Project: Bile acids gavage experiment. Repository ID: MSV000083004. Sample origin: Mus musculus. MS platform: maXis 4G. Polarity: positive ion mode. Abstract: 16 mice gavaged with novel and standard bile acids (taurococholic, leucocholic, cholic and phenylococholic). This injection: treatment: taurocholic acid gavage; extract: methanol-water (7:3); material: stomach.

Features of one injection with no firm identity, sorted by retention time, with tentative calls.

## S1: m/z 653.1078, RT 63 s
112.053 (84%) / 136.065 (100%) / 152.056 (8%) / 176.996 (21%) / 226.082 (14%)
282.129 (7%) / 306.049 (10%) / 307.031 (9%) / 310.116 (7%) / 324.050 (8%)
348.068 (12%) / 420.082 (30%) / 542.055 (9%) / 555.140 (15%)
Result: [M+H]+ of C19H26N8O14P2; a weak lead is Nc1ccn(C2OC(COP(=O)(O)OC3C(COP(=O)(O)O)OC(n4cnc5c(N)ncnc54)C3O)C(O)C2O)c(=O)n1 or something close to it. Likely class: Pyrimidine nucleotides.
Peak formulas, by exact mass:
152.056 C4H10NO5+
Possible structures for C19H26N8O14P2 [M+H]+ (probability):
Nc1ccn(C2OC(COP(=O)(O)OC3C(CO)OC(n4cnc5c(N)ncnc54)C3OP(=O)(O)O)C(O)C2O)c(=O)n1 0.11
Nc1ccn(C2OC(COP(=O)(O)OC3C(COP(=O)(O)O)OC(n4cnc5c(N)ncnc54)C3O)C(O)C2O)c(=O)n1 0.10
Nc1ccn(C2OC(COP(=O)(O)OC3C(CO)OC(n4cnc5c(N)ncnc54)C3O)C(OP(=O)(O)O)C2O)c(=O)n1 0.07
Nc1ccn(C2OC(COP(=O)(O)OC3C(O)C(COP(=O)(O)O)OC3n3cnc4c(N)ncnc43)C(O)C2O)c(=O)n1 0.03
not listed 0.69

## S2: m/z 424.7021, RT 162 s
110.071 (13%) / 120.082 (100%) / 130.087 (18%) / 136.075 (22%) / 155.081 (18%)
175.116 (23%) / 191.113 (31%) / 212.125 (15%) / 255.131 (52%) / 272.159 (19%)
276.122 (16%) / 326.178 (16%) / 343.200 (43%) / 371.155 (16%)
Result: Low-mass fragments fit 110.071 C5H8N3+.

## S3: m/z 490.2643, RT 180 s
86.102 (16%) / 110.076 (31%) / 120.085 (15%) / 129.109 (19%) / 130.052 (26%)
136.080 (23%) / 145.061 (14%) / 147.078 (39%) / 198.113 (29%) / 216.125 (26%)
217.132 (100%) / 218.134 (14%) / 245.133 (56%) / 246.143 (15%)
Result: C24H36N5O6+; most likely C24H35N5O6 as [M+H]+. No structure assigned. Likely class: Polypeptides. A better scan would help confirm this.
Peak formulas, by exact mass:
245.133 C19H17+
217.132 C11H15N5+•
216.125 C11H14N5+
198.113 C10H16NO3+
145.061 C5H9N2O3+
130.052 C8H6N2+•
Possible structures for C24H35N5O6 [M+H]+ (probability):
CC(C)C(NC(=O)C(Cc1ccccc1)NC(=O)C1CCCN1)C(=O)NC(CCC(N)=O)C(=O)O (in silico) 0.17
not listed 0.83

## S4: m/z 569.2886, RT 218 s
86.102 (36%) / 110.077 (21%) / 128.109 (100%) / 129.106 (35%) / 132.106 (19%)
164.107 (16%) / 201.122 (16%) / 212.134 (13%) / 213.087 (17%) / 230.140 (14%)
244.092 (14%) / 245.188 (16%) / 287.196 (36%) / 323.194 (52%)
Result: Precursor loses C12H20O10 to 245.188.

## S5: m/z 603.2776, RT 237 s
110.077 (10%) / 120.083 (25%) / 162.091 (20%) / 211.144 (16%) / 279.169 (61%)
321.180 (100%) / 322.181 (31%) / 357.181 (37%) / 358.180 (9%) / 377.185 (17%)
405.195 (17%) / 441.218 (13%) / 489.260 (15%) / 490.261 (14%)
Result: Unknown.

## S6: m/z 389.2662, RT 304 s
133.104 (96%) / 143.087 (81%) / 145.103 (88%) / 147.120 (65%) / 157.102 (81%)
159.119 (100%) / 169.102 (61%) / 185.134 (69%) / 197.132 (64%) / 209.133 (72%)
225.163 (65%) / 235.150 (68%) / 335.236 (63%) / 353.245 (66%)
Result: Composition C24H37O4+; not identified further. A better scan would help confirm this.

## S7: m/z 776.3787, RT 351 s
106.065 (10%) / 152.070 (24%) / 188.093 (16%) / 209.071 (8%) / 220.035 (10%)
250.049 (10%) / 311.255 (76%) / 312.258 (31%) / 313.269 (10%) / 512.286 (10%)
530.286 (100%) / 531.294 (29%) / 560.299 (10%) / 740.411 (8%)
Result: Low-mass fragments fit 106.065 C7H8N+.

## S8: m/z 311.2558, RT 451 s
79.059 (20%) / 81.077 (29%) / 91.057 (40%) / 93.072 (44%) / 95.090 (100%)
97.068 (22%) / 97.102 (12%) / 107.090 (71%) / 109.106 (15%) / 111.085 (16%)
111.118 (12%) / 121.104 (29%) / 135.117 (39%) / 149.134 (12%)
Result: Composition C19H35O3+; not identified further. Much of the strong signal is not assigned to this ion.

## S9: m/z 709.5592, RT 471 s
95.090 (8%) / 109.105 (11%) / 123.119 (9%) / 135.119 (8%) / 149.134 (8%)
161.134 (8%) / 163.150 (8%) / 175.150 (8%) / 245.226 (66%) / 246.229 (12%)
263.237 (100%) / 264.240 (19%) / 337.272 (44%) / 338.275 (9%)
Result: Tentative composition C42H77O8+. A better scan would help confirm this.
Peak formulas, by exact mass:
337.272 C21H37O3+
263.237 C18H31O+
245.226 C18H29+

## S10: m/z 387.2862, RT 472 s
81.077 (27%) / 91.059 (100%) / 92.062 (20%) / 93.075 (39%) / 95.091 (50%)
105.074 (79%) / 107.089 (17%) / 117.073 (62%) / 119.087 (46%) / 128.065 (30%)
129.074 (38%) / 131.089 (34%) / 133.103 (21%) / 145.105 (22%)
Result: Tentative composition C25H39O3+. Much of the strong signal is not assigned to this ion.

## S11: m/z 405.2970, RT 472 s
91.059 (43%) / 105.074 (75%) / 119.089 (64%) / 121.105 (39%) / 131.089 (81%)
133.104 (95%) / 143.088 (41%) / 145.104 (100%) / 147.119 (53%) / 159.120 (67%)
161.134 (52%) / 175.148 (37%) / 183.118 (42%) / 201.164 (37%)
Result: Composition C25H41O4+; not identified further. A better scan would help confirm this. Much of the strong signal is not assigned to this ion.

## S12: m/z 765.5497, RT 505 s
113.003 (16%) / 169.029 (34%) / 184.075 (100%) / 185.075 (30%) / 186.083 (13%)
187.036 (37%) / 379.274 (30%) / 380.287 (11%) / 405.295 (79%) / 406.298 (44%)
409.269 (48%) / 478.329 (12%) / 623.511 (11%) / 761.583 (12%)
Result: Probably SM 38:6;O3, C43H77N2O7P, as [M+H]+.
Peak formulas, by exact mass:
623.511 C33H72N2O6P+
478.329 C24H49NO6P+
379.274 C25H35N2O+
187.036 C4H12O6P+
184.075 C12H10NO+
